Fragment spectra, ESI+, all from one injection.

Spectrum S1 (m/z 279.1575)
- DOMINANT: 149.023 [C8H5O3+]
- INTERMEDIATE: 57.070 [C4H9+], 213.922
- MINOR: 80.948, 84.960, 150.027, 167.033, 200.918, 212.071, 262.143
Annotation: Tentative composition C16H23O4+. A better scan would help confirm this. Retention 112 s.

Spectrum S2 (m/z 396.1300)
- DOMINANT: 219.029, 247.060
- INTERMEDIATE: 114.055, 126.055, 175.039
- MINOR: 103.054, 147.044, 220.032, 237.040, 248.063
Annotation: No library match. No confident formula. Low-mass fragments fit 114.055 C5H8NO2+, 103.054 C8H7+. Retention 113 s.

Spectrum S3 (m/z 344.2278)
- DOMINANT: 89.060 [C4H9O2+], 133.086 [C6H13O3+]
- INTERMEDIATE: 327.201 [C14H31O8+ (NH3 lost)]
- MINOR: 58.066, 87.044, 90.063, 134.089, 163.076 [C10H11O2+], 177.112 [C8H17O4+], 328.205
Annotation: Tentatively heptaethylene glycol, OCCOCCOCCOCCOCCOCCOCCO (C14H30O8, [M+NH4]+). Likely class: Organooxygen compounds. Retention 109 s.
Candidates for C14H30O8 [M+NH4]+, with the chance of each: 70% heptaethylene glycol, OCCOCCOCCOCCOCCOCCOCCO; 30% something else

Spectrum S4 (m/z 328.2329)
- DOMINANT: 89.060 [C4H9O2+], 98.984, 133.086 [C6H13O3+], 283.175 [C12H27O7+ (C2H7N lost)]
- MINOR: 174.992, 177.112 [C8H17O4+], 185.787, 250.316, 284.177, 328.235 [C14H34NO7+ (precursor)]
Annotation: Tentative composition C14H34NO7+. Retention 96 s.

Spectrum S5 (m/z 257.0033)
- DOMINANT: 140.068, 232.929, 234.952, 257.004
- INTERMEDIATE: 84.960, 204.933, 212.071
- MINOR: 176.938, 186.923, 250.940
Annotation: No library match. No confident formula. Retention 116 s.

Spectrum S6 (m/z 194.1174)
- DOMINANT: 194.118 [C11H16NO2+ (precursor)]
- INTERMEDIATE: 58.066 [C3H8N+], 135.044 [C8H7O2+ (C3H9N lost)]
- MINOR: 59.050 [C3H7O+], 89.060, 107.960, 109.959, 136.047, 151.950, 153.948
Annotation: C11H16NO2+; most likely C11H15NO2 as [M+H]+. No structure assigned. Likely class: Benzene and substituted derivatives. Retention 104 s.

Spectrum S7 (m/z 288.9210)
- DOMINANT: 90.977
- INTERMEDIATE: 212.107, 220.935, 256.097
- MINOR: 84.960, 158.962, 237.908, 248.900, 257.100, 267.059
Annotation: Likely inorganic or metal-containing ion. Retention 99 s.

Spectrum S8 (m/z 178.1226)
- DOMINANT: 178.123 [C11H16NO+ (precursor)]
- INTERMEDIATE: 58.066 [C3H8N+], 119.049 [C8H7O+ (C3H9N lost)]
- MINOR: 59.050 [C3H7O+], 91.054 [C7H7+ (C4H9NO lost)], 120.053, 128.951, 135.945, 146.961, 149.023
Annotation: Tentatively trimethyl(phenacyl)azanium, C[N+](C)(C)CC(=O)c1ccccc1 or a related isomer (C11H16NO, [M]+). Retention 109 s.
Candidates for C11H16NO [M]+, with the chance of each: 37% trimethyl(phenacyl)azanium, C[N+](C)(C)CC(=O)c1ccccc1; 63% something else

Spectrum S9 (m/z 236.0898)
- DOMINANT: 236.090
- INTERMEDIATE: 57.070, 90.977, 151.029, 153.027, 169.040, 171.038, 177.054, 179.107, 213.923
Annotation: Composition C10H15NNaO4+; not identified further. This ion alone may not settle the call. Retention 96 s.

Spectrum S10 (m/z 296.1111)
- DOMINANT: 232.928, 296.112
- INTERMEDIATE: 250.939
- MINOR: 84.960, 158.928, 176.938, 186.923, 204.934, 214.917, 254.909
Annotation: Composition C12H19NNaO6+; not identified further. This ion alone may not settle the call. Much of the strong signal is not assigned to this ion. Retention 110 s.

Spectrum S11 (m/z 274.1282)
- DOMINANT: 224.092 [C11H14NO4+ (CH6O2 lost)], 242.102 [C11H16NO5+ (CH4O lost)]
- INTERMEDIATE: 138.055 [C7H8NO2+], 154.086 [C8H12NO2+], 196.097 [C10H14NO3+ (C2H6O3 lost)], 274.128 [C12H20NO6+ (precursor)]
- MINOR: 87.044 [C4H7O2+], 200.092 [C9H14NO4+ (C3H6O2 lost)], 225.095, 243.106
Annotation: C12H20NO6+; most likely C12H19NO6 as [M+H]+. No structure assigned. Likely class: Carboxylic acids and derivatives. Retention 109 s.

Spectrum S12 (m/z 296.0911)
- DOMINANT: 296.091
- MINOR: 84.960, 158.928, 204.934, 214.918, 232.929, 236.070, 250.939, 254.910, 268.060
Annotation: Likely inorganic or metal-containing ion. Retention 97 s.

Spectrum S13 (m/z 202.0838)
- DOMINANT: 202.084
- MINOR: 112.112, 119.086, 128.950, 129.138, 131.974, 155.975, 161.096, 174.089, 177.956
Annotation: Composition C10H13NNaO2+; not identified further. This ion alone may not settle the call. Retention 104 s.

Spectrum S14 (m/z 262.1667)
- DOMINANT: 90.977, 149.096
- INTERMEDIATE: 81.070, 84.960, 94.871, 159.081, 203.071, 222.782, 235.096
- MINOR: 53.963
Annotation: Tentative composition C12H24NO5+. A better scan would help confirm this. Retention 101 s.

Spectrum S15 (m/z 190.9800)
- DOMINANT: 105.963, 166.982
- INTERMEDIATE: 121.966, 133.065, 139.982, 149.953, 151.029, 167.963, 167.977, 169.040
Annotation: Likely inorganic or metal-containing ion. Retention 91 s.

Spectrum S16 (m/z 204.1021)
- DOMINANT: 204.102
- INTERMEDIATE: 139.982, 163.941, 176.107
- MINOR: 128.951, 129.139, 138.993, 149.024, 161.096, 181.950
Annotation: Tentative composition C12H14NO2+. Retention 103 s.

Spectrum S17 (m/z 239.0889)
- DOMINANT: 239.089 [C10H16NaO5+ (precursor)]
- INTERMEDIATE: 59.050 [C3H7O+], 89.060 [C4H9O2+], 105.034 [C7H5O+], 163.075 [C10H11O2+ (H5NaO3 lost)]
- MINOR: 84.960, 90.977, 109.102 [C8H13+], 133.086 [C6H13O3+], 195.123
Annotation: C10H16NaO5+; most likely C10H16O5 as [M+Na]+. No structure assigned. This ion alone may not settle the call. Retention 113 s.

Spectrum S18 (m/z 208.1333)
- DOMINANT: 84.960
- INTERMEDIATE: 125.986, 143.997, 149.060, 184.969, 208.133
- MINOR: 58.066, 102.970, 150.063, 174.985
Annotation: Tentative composition C12H18NO2+. Much of the strong signal is not assigned to this ion. Retention 105 s.

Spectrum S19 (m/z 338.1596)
- DOMINANT: 262.144 [C15H20NO3+ (C2H4O3 lost)]
- INTERMEDIATE: 216.102 [C13H14NO2+], 263.147, 294.169 [C16H24NO4+ (CO2 lost)], 338.160 [C17H24NO6+ (precursor)]
- MINOR: 188.107 [C12H14NO+], 189.114, 190.122 [C12H16NO+], 234.112 [C13H16NO3+], 248.128 [C14H18NO3+ (C3H6O3 lost)]
Annotation: Tentative composition C17H24NO6+. Retention 99 s.

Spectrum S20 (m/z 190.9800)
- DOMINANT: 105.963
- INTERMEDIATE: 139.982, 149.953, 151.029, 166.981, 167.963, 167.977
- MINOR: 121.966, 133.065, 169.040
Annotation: Likely inorganic or metal-containing ion. Retention 112 s.

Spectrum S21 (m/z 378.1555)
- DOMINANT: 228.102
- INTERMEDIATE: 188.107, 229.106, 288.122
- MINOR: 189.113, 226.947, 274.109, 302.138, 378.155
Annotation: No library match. Ranked ion formulas (unconfirmed): C19H24NO7+ (score 0.75, explains 88%). Assuming C19H24NO7+: assigned ions: 302.138 C17H20NO4+, 288.122 C16H18NO4+, 228.102 C14H14NO2+, 188.107 C12H14NO+. Retention 102 s.

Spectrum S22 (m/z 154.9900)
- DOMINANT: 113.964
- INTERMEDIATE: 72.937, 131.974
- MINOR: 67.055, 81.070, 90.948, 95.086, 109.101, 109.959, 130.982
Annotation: Likely inorganic or metal-containing ion. Retention 107 s.

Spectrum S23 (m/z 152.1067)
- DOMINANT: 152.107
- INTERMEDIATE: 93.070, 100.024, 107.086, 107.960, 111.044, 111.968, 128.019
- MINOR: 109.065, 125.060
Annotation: Tentative composition C9H14NO+. A better scan would help confirm this. Retention 104 s.

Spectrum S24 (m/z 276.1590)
- DOMINANT: 276.159 [C16H22NO3+ (precursor)]
- MINOR: 57.070 [C4H9+], 157.050, 203.130, 230.118 [C14H16NO2+ (C2H6O lost)], 234.952, 235.170, 248.128 [C14H18NO3+ (C2H4 lost)], 249.131, 253.879
Annotation: Tentative composition C16H22NO3+. Retention 106 s.

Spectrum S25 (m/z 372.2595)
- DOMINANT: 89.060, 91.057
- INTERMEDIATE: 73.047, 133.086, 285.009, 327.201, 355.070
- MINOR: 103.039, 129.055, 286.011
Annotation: Composition C16H38NO8+; not identified further. A better scan would help confirm this. Much of the strong signal is not assigned to this ion. Retention 110 s.

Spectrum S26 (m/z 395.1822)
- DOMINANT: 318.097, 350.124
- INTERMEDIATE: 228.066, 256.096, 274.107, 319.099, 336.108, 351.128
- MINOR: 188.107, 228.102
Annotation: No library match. No confident formula. Mass differences fit C2H7N to 350.124, C3H9N to 336.108. Retention 92 s.

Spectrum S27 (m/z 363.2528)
- DOMINANT: 57.070 [C4H9+], 149.023 [C8H5O3+], 318.098
- INTERMEDIATE: 256.097, 274.108, 336.108
- MINOR: 90.976, 178.086, 188.108, 228.065
Annotation: C22H35O4+; most likely C22H34O4 as [M+H]+. No structure assigned. Likely class: Benzene and substituted derivatives. A better scan would help confirm this. Retention 111 s.
Candidates for C22H34O4 [M+H]+, with the chance of each: 34% Diisoheptyl phthalate, CC(C)CCCCOC(=O)c1ccccc1C(=O)OCCCCC(C)C; 18% Diheptyl phthalate, CCCCCCCOC(=O)c1ccccc1C(=O)OCCCCCCC; 48% something else

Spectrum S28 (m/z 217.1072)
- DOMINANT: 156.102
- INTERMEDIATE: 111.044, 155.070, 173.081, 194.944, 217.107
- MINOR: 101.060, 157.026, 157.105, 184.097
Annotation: Composition C10H17O5+; not identified further. A better scan would help confirm this. Retention 108 s.

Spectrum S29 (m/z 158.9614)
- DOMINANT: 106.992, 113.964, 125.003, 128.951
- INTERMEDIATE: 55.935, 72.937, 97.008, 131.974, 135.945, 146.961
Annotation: Likely inorganic or metal-containing ion. Retention 109 s.

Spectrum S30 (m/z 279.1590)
- DOMINANT: 149.024 [C8H5O3+], 262.144
- INTERMEDIATE: 57.070 [C4H9+], 234.112
- MINOR: 84.960, 138.055, 164.107, 167.034 [C8H7O4+], 213.923, 228.910
Annotation: C16H23O4+; most likely C16H22O4 as [M+H]+. No structure assigned. Likely class: Benzene and substituted derivatives. Retention 91 s.
Candidates for C16H22O4 [M+H]+, with the chance of each: 25% Diisobutyl phthalate, CC(C)COC(=O)c1ccccc1C(=O)OCC(C)C; 13% Octyl hydrogen phthalate, CCCCCCCCOC(=O)c1ccccc1C(=O)O; 8% MEHP, CCCCC(CC)COC(=O)c1ccccc1C(=O)O; 7% Dibutyl phthalate, CCCCOC(=O)c1ccccc1C(=O)OCCCC; 47% something else

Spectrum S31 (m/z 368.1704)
- DOMINANT: 159.065 [C7H11O4+], 350.160 [C18H24NO6+ (H2O lost)]
- INTERMEDIATE: 131.034 [C5H7O4+], 145.050 [C6H9O4+], 164.107 [C10H14NO+], 207.121, 272.092 [C15H14NO4+ (C3H12O3 lost)], 304.117 [C16H18NO5+ (C2H8O2 lost)], 318.134 [C17H20NO5+ (CH6O2 lost)], 368.170 [C18H26NO7+ (precursor)]
Annotation: C18H26NO7+; most likely C18H25NO7 as [M+H]+. No structure assigned. Retention 114 s.

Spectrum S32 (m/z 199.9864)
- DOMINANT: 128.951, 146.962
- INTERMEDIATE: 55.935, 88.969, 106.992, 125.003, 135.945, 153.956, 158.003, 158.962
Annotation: Likely inorganic or metal-containing ion. Retention 117 s.

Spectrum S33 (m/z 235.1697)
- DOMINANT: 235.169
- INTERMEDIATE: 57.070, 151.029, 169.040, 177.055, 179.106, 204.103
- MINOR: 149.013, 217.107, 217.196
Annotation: C15H23O2+; most likely C15H22O2 as [M+H]+. No structure assigned. Retention 91 s.

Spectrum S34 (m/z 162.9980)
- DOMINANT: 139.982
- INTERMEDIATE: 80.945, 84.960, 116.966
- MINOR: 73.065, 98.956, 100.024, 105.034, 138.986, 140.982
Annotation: Likely inorganic or metal-containing ion. Retention 111 s.

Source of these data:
Mass spectrometer: Q Exactive
Material: sulfa drug standard mix (sulfamethazine, sulfamethizole, sulfachloropyridazine, amitriptyline, coumarin 314)
Run type: standard
Title: ONR RatStudy
Keywords: Sleep Deprivation
